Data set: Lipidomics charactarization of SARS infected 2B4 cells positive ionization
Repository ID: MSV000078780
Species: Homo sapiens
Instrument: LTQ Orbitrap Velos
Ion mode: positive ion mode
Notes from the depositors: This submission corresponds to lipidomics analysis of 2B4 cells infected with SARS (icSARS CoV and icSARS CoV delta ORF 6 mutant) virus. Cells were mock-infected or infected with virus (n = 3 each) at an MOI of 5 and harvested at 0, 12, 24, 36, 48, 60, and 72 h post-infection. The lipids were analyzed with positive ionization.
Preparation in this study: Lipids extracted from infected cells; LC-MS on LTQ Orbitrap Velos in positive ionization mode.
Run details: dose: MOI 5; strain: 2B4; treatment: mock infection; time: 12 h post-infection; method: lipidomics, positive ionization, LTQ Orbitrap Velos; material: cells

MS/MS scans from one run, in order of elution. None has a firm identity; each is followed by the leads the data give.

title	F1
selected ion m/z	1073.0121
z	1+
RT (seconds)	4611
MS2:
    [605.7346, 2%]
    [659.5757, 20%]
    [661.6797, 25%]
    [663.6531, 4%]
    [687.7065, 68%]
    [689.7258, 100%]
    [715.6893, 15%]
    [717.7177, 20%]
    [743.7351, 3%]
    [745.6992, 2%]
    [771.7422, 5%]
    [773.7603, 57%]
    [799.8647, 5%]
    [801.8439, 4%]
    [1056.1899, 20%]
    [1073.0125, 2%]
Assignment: Ion formula probably C69H134NO6+. This scan alone may not settle the call.
Peak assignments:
661.6797 C45H89O2+
687.7065 C47H91O2+
715.6893 C48H91O3+
771.7422 C48H99O6+
799.8647 C56H111O+
801.8439 C55H109O2+
1073.0125 C69H134NO6+ (precursor)

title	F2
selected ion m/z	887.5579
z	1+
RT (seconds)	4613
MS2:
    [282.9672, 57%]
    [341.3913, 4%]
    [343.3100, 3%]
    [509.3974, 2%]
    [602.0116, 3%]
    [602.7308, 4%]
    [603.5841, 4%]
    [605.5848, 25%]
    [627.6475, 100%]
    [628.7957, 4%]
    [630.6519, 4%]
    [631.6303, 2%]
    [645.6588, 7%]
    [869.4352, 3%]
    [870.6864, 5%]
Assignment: Tentatively the lipid PI 38:4 (C47H83O13P, [M+H]+). This scan alone may not settle the call.
Peak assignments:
282.9672 C3H8O13P+
605.5848 C40H77O3+

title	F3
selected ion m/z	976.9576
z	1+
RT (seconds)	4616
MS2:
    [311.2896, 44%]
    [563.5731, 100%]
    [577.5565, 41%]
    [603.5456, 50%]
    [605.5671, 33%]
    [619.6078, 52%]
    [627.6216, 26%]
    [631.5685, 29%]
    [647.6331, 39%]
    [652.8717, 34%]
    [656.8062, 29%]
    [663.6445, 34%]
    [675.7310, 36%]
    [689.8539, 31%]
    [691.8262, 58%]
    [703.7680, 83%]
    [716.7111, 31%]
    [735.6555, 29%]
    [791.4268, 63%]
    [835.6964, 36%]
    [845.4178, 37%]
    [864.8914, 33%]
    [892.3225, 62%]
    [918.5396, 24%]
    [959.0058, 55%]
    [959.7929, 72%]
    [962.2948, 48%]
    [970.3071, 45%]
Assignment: Ion formula probably C63H126NO5+.

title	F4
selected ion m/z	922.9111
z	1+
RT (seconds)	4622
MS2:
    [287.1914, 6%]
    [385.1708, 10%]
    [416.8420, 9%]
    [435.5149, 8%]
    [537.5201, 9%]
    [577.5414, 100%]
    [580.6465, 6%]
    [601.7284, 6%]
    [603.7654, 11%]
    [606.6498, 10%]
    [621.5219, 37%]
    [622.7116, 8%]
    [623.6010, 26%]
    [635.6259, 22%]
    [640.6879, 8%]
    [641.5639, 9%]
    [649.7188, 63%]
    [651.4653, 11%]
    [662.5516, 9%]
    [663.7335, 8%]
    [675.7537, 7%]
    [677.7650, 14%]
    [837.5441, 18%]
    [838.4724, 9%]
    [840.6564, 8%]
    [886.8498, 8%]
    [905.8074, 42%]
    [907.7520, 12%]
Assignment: Ion formula probably C59H120NO5+. This scan alone may not settle the call.

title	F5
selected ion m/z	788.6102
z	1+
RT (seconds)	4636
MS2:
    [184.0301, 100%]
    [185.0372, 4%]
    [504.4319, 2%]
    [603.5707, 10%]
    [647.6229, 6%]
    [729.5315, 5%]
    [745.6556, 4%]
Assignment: Tentatively the lipid PC 36:1 (C44H86NO8P, [M+H]+). This scan alone may not settle the call.
Peak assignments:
603.5707 C40H75O3+ loss of C4H12NO5P
729.5315 C41H78O8P+ loss of C3H9N

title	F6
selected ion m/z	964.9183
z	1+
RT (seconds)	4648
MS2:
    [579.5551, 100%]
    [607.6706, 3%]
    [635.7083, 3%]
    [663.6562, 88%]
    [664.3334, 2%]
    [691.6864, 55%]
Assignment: Composition C61H122NO6+; not identified further. Likely class: Glycerolipids. This scan alone may not settle the call.
Peak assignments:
663.6562 C44H87O3+
691.6864 C46H91O3+

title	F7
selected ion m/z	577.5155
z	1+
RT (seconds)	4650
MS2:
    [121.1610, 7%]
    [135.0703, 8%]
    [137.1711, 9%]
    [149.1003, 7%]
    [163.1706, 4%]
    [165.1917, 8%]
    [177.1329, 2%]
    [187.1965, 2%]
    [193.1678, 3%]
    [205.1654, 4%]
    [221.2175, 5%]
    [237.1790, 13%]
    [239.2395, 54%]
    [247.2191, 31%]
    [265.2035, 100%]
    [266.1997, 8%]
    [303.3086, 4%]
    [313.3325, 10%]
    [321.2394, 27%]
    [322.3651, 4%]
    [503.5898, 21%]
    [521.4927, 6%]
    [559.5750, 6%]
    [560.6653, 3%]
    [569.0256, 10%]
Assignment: Composition C37H69O4+; not identified further. This scan alone may not settle the call.

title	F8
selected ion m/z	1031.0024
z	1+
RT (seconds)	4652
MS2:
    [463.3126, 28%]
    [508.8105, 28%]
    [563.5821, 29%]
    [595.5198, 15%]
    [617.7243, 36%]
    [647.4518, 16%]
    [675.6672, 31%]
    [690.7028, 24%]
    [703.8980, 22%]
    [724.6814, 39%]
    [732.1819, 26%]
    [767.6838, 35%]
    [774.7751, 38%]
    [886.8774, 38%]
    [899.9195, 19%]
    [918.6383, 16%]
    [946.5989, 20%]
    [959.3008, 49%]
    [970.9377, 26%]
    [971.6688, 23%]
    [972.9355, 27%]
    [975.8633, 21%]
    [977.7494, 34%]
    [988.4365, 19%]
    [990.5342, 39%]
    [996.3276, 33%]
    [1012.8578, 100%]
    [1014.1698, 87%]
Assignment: Ion formula probably C67H132NO5+. This scan alone may not settle the call.

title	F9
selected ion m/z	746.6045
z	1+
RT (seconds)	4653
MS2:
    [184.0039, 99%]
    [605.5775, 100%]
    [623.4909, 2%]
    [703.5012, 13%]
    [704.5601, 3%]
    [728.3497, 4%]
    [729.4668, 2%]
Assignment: Formula candidates: C42H85NO7P+, score 0.32; C49H80NO4+, score 0.11.

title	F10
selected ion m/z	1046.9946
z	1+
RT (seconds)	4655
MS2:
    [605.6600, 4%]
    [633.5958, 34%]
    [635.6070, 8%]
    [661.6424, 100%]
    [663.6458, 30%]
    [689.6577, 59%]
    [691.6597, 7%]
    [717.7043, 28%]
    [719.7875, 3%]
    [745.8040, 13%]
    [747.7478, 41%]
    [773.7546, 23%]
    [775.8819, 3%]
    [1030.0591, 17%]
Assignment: Ion formula probably C67H132NO6+. This scan alone may not settle the call.
Peak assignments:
661.6424 C44H85O3+
717.7043 C48H93O3+
747.7478 C50H99O3+

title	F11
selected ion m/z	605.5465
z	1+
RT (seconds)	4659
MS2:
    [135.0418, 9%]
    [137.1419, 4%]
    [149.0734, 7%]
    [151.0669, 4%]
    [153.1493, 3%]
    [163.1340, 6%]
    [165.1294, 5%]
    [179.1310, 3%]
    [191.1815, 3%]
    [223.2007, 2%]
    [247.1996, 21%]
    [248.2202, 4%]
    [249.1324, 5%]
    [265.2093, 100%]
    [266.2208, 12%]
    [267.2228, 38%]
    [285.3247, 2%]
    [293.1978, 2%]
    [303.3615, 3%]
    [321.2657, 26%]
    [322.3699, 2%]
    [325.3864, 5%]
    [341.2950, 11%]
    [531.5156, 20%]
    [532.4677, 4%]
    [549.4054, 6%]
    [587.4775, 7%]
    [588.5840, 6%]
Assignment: Ion formula probably C39H73O4+. This scan alone may not settle the call.

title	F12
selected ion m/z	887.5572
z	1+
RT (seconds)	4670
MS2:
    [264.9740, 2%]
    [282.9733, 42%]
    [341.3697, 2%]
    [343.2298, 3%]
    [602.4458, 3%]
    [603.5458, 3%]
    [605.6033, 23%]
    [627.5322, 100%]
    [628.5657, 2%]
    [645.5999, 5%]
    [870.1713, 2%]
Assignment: Likely formula C45H85O13P ([M+Na]+, ion C45H85NaO13P+). This scan alone may not settle the call.

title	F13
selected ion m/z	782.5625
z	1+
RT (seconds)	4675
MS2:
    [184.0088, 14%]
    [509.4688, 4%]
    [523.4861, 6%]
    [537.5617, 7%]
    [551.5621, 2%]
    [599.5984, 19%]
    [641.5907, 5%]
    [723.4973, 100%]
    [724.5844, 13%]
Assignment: Likely the lipid PC O-34:2;O (C42H82NO8P, [M+Na]+).
Peak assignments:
523.4861 C35H64NaO+
537.5617 C36H73O2+
599.5984 C38H79O4+ loss of C4H3NNaO4P
723.4973 C39H73NaO8P+ loss of C3H9N

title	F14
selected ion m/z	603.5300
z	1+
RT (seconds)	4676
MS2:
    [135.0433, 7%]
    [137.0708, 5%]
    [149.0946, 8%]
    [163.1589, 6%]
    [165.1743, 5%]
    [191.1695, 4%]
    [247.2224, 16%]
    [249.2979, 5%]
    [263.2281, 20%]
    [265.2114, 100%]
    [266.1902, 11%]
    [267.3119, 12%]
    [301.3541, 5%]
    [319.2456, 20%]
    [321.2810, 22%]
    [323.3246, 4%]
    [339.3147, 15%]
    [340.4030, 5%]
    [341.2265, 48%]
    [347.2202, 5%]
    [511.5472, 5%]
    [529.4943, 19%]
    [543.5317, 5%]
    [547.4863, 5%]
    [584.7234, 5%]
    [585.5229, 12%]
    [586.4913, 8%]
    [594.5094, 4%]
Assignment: Ion formula probably C39H71O4+. This scan alone may not settle the call.

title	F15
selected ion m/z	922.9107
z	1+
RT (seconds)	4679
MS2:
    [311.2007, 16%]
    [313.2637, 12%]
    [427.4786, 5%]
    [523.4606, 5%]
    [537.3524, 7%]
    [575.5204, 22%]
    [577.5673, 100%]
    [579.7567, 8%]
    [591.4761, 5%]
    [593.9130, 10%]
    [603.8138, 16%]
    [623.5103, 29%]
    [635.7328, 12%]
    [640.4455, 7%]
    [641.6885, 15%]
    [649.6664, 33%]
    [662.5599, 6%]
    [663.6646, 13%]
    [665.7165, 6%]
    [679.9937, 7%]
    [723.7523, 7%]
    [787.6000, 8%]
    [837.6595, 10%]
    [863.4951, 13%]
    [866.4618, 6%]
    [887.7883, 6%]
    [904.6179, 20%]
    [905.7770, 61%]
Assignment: Ion formula probably C59H120NO5+. This scan alone may not settle the call.

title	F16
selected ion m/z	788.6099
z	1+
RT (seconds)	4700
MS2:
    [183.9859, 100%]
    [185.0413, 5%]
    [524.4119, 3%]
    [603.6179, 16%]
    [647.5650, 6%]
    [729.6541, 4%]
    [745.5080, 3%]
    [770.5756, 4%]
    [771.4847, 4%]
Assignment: Ion formula probably C44H87NO8P+. This scan alone may not settle the call.

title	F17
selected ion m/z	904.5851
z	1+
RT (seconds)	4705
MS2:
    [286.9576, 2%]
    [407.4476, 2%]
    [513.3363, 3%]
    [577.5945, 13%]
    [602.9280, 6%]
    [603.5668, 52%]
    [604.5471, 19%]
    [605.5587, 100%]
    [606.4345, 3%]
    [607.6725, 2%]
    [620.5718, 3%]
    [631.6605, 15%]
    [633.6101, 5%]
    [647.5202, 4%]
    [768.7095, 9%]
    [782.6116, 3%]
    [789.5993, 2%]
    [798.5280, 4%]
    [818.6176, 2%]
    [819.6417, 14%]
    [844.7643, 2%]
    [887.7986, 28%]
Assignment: Tentatively the lipid PI 38:4 (C47H83O13P, [M+NH4]+).
Peak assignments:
577.5945 C39H77O2+

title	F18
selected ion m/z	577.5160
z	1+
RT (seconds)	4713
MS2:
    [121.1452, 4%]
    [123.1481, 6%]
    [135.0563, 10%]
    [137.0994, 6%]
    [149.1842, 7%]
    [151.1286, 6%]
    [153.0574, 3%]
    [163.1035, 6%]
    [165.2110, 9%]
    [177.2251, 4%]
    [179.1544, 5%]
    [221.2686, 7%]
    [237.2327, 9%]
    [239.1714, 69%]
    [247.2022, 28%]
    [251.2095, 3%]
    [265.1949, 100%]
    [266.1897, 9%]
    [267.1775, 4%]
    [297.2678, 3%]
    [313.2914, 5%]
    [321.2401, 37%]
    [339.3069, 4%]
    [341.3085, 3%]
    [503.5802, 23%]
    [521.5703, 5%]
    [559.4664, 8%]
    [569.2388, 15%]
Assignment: Likely formula C37H70O5 ([M+H-H2O]+, ion C37H69O4+). Likely class: Glycerolipids. This scan alone may not settle the call.
Peak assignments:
247.2022 C17H27O+
265.1949 C20H25+
321.2401 C20H33O3+

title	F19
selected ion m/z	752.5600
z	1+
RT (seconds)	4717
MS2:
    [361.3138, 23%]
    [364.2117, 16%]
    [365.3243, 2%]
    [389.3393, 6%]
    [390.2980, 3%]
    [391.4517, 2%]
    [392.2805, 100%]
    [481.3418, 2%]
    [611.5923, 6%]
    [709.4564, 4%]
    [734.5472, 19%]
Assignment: Losses from the precursor: H2O to 734.5472. Formula candidates: C43H79NO7P+, score 0.49; C43H78NO9+, score 0.36; C41H79NNaO9+, score 0.14.
